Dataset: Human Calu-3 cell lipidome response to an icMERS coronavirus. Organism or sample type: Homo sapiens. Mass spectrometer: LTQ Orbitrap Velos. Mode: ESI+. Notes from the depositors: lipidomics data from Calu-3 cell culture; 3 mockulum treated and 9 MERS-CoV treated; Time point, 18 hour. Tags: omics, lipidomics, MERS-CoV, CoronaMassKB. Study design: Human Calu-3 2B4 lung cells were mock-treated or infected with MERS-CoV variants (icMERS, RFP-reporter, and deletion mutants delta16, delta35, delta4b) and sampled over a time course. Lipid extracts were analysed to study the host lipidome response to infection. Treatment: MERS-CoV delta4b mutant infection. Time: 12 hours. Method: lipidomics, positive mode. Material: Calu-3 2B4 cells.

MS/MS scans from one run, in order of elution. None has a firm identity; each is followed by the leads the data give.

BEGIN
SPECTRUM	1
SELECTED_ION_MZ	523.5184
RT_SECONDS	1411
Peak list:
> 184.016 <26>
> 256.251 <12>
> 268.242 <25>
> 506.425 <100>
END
Best ion formula, uncertain: C33H67N2O2+. A better scan would help confirm this. Some main peaks are unassigned, so the spectrum may be mixed.

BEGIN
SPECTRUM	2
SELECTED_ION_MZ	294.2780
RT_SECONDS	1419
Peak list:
> 95.085 <12> [C7H11+ (loss of C12H25NO)]
> 97.101 <7> [C7H13+ (loss of C12H23NO)]
> 109.101 <13> [C8H13+ (loss of C11H23NO)]
> 111.117 <4> [C8H15+ (loss of C11H21NO)]
> 114.092 <6> [C6H12NO+ (loss of C13H24)]
> 121.101 <6> [C9H13+ (loss of C10H23NO)]
> 123.117 <9> [C9H15+ (loss of C10H21NO)]
> 128.107 <7> [C7H14NO+ (loss of C12H22)]
> 133.102 <6> [C10H13+ (loss of C9H23NO)]
> 135.117 <6> [C10H15+ (loss of C9H21NO)]
> 137.133 <5> [C10H17+ (loss of C9H19NO)]
> 142.123 <5> [C8H16NO+ (loss of C11H20)]
> 147.117 <6> [C11H15+ (loss of C8H21NO)]
> 149.133 <6> [C11H17+ (loss of C8H19NO)]
> 151.149 <4> [C11H19+ (loss of C8H17NO)]
> 156.139 <5> [C9H18NO+ (loss of C10H18)]
> 161.133 <6> [C12H17+ (loss of C7H19NO)]
> 163.149 <7> [C12H19+ (loss of C7H17NO)]
> 165.164 <5> [C12H21+ (loss of C7H15NO)]
> 175.148 <6>
> 177.164 <6> [C13H21+ (loss of C6H15NO)]
> 179.180 <6> [C13H23+ (loss of C6H13NO)]
> 189.164 <5>
> 193.196 <5> [C14H25+ (loss of C5H11NO)]
> 198.186 <4> [C12H24NO+ (loss of C7H12)]
> 259.243 <44> [C19H31+ (loss of H2O + NH3)]
> 277.253 <61> [C19H33O+ (loss of NH3)]
> 294.279 <100> [precursor]
END
Likely the lipid FA 19:2 amide (C19H35NO, [M+H]+). Estimated probability 0.76.

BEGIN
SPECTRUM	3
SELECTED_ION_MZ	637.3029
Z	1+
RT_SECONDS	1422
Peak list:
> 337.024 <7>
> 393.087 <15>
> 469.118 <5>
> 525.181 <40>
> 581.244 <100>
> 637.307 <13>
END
Tentative formulas, best first: C27H50NaO15+ 0.75. Top candidate: [M+Na]+ of C27H50O15. If C27H50NaO15+: assigned ions: 581.244 C23H42NaO15+, 525.181 C19H34NaO15+, 469.118 C15H26NaO15+, 393.087 C11H21O15+, 337.024 C7H13O15+. Precursor loses C4H8 to 581.244.

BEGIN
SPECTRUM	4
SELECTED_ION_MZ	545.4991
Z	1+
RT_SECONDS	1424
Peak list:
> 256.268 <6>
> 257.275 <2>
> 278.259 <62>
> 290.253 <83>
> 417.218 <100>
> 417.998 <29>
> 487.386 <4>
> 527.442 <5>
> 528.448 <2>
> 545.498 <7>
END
Best ion formula, uncertain: C33H66N2NaO2+. This ion alone may not settle the call. Some main peaks are unassigned, so the spectrum may be mixed.

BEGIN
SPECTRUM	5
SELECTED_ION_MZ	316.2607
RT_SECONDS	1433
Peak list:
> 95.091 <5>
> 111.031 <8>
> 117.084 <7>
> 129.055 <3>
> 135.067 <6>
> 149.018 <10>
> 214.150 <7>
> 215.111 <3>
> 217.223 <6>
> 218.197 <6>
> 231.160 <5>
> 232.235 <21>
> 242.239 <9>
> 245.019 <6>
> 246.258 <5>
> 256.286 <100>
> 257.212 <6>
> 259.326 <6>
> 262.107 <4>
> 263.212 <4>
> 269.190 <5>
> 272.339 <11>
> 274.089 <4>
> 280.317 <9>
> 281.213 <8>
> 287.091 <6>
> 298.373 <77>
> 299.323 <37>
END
Best ion formula, uncertain: C19H35NNaO+. This ion alone may not settle the call. Some main peaks are unassigned, so the spectrum may be mixed.

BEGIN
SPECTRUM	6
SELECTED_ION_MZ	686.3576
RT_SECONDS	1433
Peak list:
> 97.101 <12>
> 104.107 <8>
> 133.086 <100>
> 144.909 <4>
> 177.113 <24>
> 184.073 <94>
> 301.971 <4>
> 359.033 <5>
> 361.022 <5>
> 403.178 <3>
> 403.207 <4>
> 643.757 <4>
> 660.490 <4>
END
Fragments with one fitting formula: 133.086 C6H13O3+, 104.107 C5H14NO+, 97.101 C7H13+.

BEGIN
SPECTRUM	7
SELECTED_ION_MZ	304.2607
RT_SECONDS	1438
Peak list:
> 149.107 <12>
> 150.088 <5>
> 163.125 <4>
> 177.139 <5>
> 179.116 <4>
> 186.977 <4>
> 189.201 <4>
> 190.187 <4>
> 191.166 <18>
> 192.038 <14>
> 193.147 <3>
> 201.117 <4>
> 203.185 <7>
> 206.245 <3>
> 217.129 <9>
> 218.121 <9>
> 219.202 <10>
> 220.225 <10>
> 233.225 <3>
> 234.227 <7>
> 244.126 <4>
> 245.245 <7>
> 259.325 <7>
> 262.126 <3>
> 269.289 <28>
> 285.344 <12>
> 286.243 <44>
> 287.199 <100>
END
Composition C18H35NNaO+; not identified further. This ion alone may not settle the call. Some main peaks are unassigned, so the spectrum may be mixed.

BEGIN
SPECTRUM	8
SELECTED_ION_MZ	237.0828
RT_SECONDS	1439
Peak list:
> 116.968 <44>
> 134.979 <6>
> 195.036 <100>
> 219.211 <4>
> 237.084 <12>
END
Probably not a sample metabolite as such: calcium adduct ion, CaC8H21O3S+. Estimated probability 0.93.

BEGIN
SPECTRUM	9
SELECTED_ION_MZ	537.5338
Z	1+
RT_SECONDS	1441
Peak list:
> 256.251 <52>
> 265.321 <4>
> 268.280 <22>
> 269.256 <36>
> 270.284 <23>
> 280.939 <3>
> 282.280 <100> [C18H36NO+]
> 477.480 <5> [C31H61N2O+ (loss of C3H8O)]
> 479.457 <4>
> 501.409 <2>
> 504.227 <5>
> 519.425 <9>
> 520.290 <9>
> 521.405 <2>
> 528.557 <4>
> 529.518 <2>
END
Best ion formula, uncertain: C34H69N2O2+. Estimated probability 0.75.
Chance of each structure for C34H68N2O2 [M+H]+: N-[2-(hexadecanoylamino)ethyl]hexadecanamide, CCCCCCCCCCCCCCCC(=O)NCCNC(=O)CCCCCCCCCCCCCCC: 29%; not listed: 71%

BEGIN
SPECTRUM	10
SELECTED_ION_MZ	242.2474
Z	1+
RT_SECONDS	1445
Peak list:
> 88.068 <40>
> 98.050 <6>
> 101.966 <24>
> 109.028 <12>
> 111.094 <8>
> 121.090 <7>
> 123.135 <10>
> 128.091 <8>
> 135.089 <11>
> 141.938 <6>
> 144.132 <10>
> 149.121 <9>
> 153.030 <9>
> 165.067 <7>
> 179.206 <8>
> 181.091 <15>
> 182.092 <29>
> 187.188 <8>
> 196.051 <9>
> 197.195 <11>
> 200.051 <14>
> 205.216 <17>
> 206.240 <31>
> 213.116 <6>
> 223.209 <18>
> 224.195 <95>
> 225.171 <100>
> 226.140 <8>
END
Best ion formula, uncertain: C15H32NO+. A better scan would help confirm this. Some main peaks are unassigned, so the spectrum may be mixed.

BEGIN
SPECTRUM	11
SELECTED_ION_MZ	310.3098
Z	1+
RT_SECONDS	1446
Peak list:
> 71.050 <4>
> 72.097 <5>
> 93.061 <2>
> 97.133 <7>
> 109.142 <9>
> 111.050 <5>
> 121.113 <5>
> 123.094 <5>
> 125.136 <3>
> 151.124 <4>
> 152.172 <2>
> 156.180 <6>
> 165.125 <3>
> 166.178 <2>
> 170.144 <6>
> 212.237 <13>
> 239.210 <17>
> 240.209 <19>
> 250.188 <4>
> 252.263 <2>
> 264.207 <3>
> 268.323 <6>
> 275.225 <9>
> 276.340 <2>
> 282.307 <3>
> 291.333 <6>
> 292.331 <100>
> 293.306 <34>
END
Best ion formula, uncertain: C20H40NO+. A better scan would help confirm this. Some main peaks are unassigned, so the spectrum may be mixed.

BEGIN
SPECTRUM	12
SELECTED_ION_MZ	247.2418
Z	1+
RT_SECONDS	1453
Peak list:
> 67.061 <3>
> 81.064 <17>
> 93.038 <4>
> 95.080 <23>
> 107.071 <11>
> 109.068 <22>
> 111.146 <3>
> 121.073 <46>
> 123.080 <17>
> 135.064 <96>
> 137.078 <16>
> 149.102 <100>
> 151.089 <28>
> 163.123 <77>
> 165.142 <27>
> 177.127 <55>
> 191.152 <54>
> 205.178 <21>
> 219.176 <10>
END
Composition C18H31+; not identified further. A better scan would help confirm this. Some main peaks are unassigned, so the spectrum may be mixed.

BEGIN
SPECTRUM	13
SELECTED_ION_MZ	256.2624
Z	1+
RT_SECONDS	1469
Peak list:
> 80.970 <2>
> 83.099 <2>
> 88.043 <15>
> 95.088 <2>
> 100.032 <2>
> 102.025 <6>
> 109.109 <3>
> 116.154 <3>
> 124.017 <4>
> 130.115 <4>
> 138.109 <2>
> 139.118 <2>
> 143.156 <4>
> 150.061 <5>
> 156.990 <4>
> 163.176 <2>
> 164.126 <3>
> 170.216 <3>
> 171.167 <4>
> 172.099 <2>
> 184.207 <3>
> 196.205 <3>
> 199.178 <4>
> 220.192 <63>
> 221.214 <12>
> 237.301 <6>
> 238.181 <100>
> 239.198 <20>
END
Best ion formula, uncertain: C16H34NO+. A better scan would help confirm this. Some main peaks are unassigned, so the spectrum may be mixed.

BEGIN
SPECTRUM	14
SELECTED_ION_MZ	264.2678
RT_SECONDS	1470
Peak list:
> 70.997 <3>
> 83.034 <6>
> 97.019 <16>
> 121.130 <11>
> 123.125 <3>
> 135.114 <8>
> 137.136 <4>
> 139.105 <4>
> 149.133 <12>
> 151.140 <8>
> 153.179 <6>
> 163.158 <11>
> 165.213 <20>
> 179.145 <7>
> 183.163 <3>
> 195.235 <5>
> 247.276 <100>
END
Best ion formula, uncertain: C18H34N+. A better scan would help confirm this. Some main peaks are unassigned, so the spectrum may be mixed.

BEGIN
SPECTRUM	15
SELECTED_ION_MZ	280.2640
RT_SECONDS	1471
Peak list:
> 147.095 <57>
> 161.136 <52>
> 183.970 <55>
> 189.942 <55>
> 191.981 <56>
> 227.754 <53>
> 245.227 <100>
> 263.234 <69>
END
Best ion formula, uncertain: C18H34NO+. A better scan would help confirm this.

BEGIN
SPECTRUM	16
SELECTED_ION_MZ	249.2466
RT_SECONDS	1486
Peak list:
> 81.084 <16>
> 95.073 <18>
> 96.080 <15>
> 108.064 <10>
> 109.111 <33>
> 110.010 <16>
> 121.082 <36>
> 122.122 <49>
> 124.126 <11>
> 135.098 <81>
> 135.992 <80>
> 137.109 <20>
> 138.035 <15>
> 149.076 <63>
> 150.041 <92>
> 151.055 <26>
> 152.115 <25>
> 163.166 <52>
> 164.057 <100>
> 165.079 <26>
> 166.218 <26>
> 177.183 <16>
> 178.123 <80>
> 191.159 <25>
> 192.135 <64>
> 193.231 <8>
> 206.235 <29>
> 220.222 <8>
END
Not annotated.

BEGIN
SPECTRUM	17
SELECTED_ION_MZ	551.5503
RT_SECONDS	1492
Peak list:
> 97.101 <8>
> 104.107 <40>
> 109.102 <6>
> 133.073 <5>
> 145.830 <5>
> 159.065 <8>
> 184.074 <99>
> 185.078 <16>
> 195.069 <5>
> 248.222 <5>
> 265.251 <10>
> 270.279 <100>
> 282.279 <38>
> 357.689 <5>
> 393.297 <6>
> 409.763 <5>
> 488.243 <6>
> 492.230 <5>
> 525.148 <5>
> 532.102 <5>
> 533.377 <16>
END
Fragments with one fitting formula: 109.102 C8H13+, 104.107 C5H14NO+, 97.101 C7H13+.

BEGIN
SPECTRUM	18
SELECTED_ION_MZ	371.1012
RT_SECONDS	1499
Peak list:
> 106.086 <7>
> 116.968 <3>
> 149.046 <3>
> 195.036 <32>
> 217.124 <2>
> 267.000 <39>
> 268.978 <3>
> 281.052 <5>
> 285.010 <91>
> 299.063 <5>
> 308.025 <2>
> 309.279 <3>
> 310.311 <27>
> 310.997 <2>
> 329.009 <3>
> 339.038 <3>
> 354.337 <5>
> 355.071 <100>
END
Likely siloxane background ion. Estimated probability 0.95.

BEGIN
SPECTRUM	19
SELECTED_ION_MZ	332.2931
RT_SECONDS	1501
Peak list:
> 121.033 <3>
> 135.027 <3>
> 149.046 <4>
> 163.071 <4>
> 177.125 <5>
> 189.127 <2>
> 191.127 <6>
> 194.065 <2>
> 196.121 <2>
> 203.127 <5>
> 205.167 <7>
> 210.159 <2>
> 217.138 <12>
> 219.171 <5>
> 231.176 <8> [C16H23O+ (loss of C6H15N)]
> 233.127 <2>
> 234.248 <3>
> 236.160 <4>
> 248.184 <7>
> 250.142 <5>
> 262.195 <5>
> 276.317 <3>
> 287.226 <3>
> 297.249 <26>
> 314.379 <9>
> 315.270 <100> [C22H35O+ (loss of NH3)]
END
Composition C22H38NO+; not identified further. Likely class: Fatty Acyls. A better scan would help confirm this. Estimated probability 0.98.
